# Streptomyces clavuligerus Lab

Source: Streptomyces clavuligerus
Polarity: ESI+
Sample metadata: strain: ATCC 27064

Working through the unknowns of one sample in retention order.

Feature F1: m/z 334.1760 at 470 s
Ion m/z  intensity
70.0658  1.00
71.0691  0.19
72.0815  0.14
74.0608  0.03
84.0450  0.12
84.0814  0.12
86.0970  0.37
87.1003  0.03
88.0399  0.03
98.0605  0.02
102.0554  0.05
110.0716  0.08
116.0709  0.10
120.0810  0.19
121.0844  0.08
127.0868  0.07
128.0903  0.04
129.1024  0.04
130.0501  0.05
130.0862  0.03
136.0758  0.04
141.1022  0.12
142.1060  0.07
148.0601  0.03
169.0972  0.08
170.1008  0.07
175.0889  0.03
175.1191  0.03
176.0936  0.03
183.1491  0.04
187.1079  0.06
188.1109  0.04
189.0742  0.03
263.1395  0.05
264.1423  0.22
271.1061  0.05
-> C17H24N3O4+; most likely C17H23N3O4 as [M+H]+. No structure assigned. A better scan would help confirm this.
Annotated peaks: m/z 70.0658 C4H8N+ | m/z 72.0815 C4H10N+ | m/z 84.0450 C4H6NO+ | m/z 84.0814 C5H10N+ | m/z 86.0970 C5H12N+ | m/z 102.0554 C4H8NO2+ | m/z 110.0716 C5H8N3+ | m/z 116.0709 C5H10NO2+ | m/z 120.0810 C8H10N+ | m/z 127.0868 C6H11N2O+ | m/z 129.1024 C6H13N2O+ | m/z 130.0501 C5H8NO3+ | m/z 141.1022 C7H13N2O+ loss of C10H11NO3 | m/z 169.0972 C8H13N2O2+ loss of C9H11NO2 | m/z 187.1079 C8H15N2O3+ loss of C9H9NO | m/z 263.1395 C14H19N2O3+ loss of C3H5NO

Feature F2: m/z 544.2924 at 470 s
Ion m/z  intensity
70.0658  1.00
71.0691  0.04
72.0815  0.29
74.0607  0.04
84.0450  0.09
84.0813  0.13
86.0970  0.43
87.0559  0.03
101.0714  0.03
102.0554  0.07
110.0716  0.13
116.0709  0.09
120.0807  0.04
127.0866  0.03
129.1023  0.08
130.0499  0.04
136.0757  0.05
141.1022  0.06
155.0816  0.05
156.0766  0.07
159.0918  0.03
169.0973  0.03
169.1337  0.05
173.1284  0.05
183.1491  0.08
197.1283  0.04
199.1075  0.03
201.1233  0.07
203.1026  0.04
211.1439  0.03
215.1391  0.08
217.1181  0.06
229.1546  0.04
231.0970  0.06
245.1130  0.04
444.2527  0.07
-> Small ions: 173.1284 C8H17N2O2+, 156.0766 C6H10N3O2+, 141.1022 C7H13N2O+, 129.1023 C6H13N2O+, 116.0709 C5H10NO2+, 110.0716 C5H8N3+, 102.0554 C4H8NO2+, 86.0970 C5H12N+, 84.0813 C5H10N+, 84.0450 C4H6NO+. Often a marker: 86.0970 (leucine or isoleucine immonium); isomers are possible. Formula: undetermined. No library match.

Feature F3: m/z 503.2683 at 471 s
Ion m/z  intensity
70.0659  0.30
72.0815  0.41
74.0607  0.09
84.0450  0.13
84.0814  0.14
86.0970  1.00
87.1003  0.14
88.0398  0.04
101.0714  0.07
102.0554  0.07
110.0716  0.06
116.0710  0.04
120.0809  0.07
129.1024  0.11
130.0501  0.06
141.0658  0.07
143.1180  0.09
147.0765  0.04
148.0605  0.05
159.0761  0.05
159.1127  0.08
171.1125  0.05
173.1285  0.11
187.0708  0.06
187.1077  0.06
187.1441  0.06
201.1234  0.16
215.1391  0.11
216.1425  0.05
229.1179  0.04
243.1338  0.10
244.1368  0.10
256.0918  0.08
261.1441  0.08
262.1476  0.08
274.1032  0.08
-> Small ions: 173.1285 C8H17N2O2+, 159.1127 C7H15N2O2+, 148.0605 C5H10NO4+, 143.1180 C7H15N2O+, 141.0658 C6H9N2O2+, 130.0501 C5H8NO3+, 129.1024 C6H13N2O+, 120.0809 C8H10N+, 110.0716 C5H8N3+, 102.0554 C4H8NO2+, 101.0714 C4H9N2O+, 86.0970 C5H12N+, 84.0814 C5H10N+, 84.0450 C4H6NO+. Often a marker: 86.0970 (leucine or isoleucine immonium); isomers are possible. Formula: undetermined. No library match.

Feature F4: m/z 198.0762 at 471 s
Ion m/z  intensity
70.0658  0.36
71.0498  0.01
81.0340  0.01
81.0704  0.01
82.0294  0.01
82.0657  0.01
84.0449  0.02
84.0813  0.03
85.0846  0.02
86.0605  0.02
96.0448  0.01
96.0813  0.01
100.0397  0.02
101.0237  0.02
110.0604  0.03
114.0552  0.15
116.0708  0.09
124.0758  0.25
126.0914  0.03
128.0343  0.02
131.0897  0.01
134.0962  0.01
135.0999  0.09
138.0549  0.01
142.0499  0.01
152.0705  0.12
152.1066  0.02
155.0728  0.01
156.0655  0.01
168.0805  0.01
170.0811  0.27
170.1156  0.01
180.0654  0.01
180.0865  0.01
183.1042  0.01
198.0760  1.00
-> [M+H-H2O]+ of C9H13NO5, probably Succinyl-L-proline, O=C(O)CCC(=O)N1CCCC1C(=O)O.
Possible structures for C9H13NO5 [M+H-H2O]+ (probability): Succinyl-L-proline, O=C(O)CCC(=O)N1CCCC1C(=O)O: 0.84 | none of these: 0.16
Annotated peaks: m/z 70.0658 C4H8N+ pyrrolinium (proline/pyrrolidine immonium) | m/z 84.0449 C4H6NO+ loss of C5H6O3 | m/z 84.0813 C5H10N+ loss of C4H2O4 | m/z 86.0605 C4H8NO+ loss of C5H4O3 | m/z 100.0397 C4H6NO2+ loss of C5H6O2 | m/z 101.0237 C4H5O3+ (*C(=O)CCC(=O)O) | m/z 110.0604 C6H8NO+ loss of C3H4O3 | m/z 114.0552 C5H8NO2+ (*N1CCCC1C(=O)O) | m/z 116.0708 C5H10NO2+ (*N1CCCC1C(=O)O) | m/z 124.0758 C7H10NO+ loss of C2H2O3 | m/z 126.0914 C7H12NO+ loss of C2O3 | m/z 128.0343 C5H6NO3+ loss of C4H6O | m/z 152.0705 C8H10NO2+ loss of CH2O2 | m/z 170.0811 C8H12NO3+ loss of CO | m/z 198.0760 C9H12NO4+ (precursor)

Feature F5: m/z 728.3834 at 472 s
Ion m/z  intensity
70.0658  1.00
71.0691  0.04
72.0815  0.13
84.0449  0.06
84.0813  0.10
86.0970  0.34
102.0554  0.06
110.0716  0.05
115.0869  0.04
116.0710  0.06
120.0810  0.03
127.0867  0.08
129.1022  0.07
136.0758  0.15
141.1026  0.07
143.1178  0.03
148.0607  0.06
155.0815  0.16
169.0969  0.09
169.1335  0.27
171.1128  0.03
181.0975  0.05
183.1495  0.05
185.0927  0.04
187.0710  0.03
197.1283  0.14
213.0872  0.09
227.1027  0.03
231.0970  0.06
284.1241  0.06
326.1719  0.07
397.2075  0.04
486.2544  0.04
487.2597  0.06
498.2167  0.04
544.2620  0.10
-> Small ions: 169.1335 C9H17N2O+, 155.0815 C7H11N2O2+, 148.0607 C5H10NO4+, 141.1026 C7H13N2O+, 136.0758 C8H10NO+, 129.1022 C6H13N2O+, 127.0867 C6H11N2O+, 116.0710 C5H10NO2+, 110.0716 C5H8N3+, 102.0554 C4H8NO2+, 86.0970 C5H12N+, 84.0813 C5H10N+, 84.0449 C4H6NO+. Often a marker: 136.0758 (tyrosine immonium), 86.0970 (leucine or isoleucine immonium); isomers are possible. Formula: undetermined. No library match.

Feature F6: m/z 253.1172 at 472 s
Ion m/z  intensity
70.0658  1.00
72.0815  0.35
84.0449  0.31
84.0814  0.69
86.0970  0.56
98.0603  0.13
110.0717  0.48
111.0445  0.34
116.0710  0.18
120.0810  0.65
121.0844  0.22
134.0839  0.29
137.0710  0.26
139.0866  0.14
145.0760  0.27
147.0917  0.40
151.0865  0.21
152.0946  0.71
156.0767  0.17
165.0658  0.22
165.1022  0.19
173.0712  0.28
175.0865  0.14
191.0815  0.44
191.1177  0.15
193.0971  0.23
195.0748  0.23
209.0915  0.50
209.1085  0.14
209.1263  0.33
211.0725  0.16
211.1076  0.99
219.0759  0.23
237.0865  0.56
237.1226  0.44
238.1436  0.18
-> Tentative composition C12H17N2O4+. Another ion of the same compound would help confirm this.
Annotated peaks: m/z 70.0658 C4H8N+ loss of C8H9NO4 | m/z 72.0815 C4H10N+ loss of C8H7NO4 | m/z 84.0449 C4H6NO+ loss of C8H11NO3 | m/z 84.0814 C5H10N+ loss of C7H7NO4 | m/z 86.0970 C5H12N+ loss of C7H5NO4 | m/z 98.0603 C5H8NO+ loss of C7H9NO3 | m/z 111.0445 C6H7O2+ loss of C6H10N2O2 | m/z 116.0710 C5H10NO2+ loss of C7H7NO2 | m/z 120.0810 C8H10N+ loss of C4H7NO4 | m/z 134.0839 C8H10N2+• | m/z 137.0710 C7H9N2O+ loss of C5H8O3 | m/z 139.0866 C7H11N2O+ loss of C5H6O3 | m/z 145.0760 C9H9N2+ loss of C3H8O4 | m/z 147.0917 C9H11N2+ loss of C3H6O4 | m/z 151.0865 C8H11N2O+ loss of C4H6O3 | m/z 152.0946 C8H12N2O+• | m/z 165.0658 C8H9N2O2+ loss of C4H8O2 | m/z 165.1022 C9H13N2O+ loss of C3H4O3 | m/z 173.0712 C10H9N2O+ loss of C2H8O3 | m/z 175.0865 C10H11N2O+ loss of C2H6O3 | m/z 191.0815 C10H11N2O2+ loss of C2H6O2 | m/z 191.1177 C11H15N2O+ loss of CH2O3 | m/z 193.0971 C10H13N2O2+ loss of C2H4O2 | m/z 211.0725 C9H11N2O4+ loss of C3H6 | m/z 211.1076 C10H15N2O3+ loss of C2H2O | m/z 219.0759 C11H11N2O3+ loss of CH6O | m/z 237.0865 C11H13N2O4+ loss of CH4

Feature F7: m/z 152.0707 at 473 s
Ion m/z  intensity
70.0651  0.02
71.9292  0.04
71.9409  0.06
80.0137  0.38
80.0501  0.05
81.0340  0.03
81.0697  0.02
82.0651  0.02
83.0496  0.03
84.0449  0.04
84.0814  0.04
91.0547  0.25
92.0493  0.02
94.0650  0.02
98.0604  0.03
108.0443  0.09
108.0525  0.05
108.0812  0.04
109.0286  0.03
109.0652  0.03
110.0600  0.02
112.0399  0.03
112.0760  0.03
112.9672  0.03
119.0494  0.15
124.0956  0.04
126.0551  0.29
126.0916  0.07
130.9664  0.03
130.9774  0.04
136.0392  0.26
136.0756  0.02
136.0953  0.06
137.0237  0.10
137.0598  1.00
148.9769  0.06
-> The ion is C8H10NO2+. May be an in-source fragment.

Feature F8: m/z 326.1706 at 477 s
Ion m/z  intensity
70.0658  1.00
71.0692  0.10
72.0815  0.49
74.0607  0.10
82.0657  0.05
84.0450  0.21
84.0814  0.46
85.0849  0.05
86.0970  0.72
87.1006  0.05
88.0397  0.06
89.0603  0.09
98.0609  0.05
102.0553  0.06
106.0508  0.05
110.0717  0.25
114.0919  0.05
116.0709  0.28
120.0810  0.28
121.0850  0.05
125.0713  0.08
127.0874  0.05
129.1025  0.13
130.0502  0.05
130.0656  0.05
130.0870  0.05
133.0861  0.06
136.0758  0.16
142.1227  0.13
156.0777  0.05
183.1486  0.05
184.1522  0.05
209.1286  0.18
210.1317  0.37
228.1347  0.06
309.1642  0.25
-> Tentative composition C15H24N3O5+.
Annotated peaks: m/z 70.0658 C4H8N+ | m/z 72.0815 C4H10N+ | m/z 74.0607 C3H8NO+ | m/z 82.0657 C5H8N+ | m/z 84.0450 C4H6NO+ | m/z 84.0814 C5H10N+ | m/z 86.0970 C5H12N+ | m/z 88.0397 C3H6NO2+ | m/z 89.0603 C4H9O2+ | m/z 98.0609 C5H8NO+ | m/z 102.0553 C4H8NO2+ | m/z 106.0508 C3H8NO3+ | m/z 110.0717 C5H8N3+ | m/z 114.0919 C6H12NO+ | m/z 116.0709 C5H10NO2+ | m/z 120.0810 C8H10N+ | m/z 125.0713 C6H9N2O+ | m/z 127.0874 C6H11N2O+ loss of C9H13NO4 | m/z 129.1025 C6H13N2O+ loss of C9H11NO4 | m/z 130.0502 C5H8NO3+ loss of C10H16N2O2 | m/z 130.0656 C9H8N+ loss of C6H16N2O5 | m/z 130.0870 C6H12NO2+ loss of C9H12N2O3 | m/z 133.0861 C6H13O3+ loss of C9H11N3O2 | m/z 136.0758 C8H10NO+ loss of C7H14N2O4 | m/z 142.1227 C8H16NO+ loss of C7H8N2O4 | m/z 156.0777 C6H10N3O2+ loss of C9H14O3 | m/z 183.1486 C10H19N2O+ loss of C5H5NO4 | m/z 209.1286 C11H17N2O2+ loss of C4H7NO3 | m/z 228.1347 C10H18N3O3+ loss of C5H6O2
